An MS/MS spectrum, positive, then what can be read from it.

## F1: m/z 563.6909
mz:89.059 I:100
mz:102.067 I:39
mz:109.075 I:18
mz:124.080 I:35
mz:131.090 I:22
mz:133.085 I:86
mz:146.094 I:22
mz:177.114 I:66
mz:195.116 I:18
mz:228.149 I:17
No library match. No confident formula. Small ions: 89.059 C4H9O2+. Possible markers: 89.059 (polyethylene glycol unit). Retention 268 s.

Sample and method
Organism or sample type: Homo sapiens
MS platform: maXis impact HD
Study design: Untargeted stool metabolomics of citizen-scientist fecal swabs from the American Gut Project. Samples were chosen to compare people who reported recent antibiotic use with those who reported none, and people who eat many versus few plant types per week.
Material: stool (fecal swab)
Method: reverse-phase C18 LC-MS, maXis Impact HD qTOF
Extract: 90% ethanol-water
Study: American Gut Phase 1 - Metabolomics
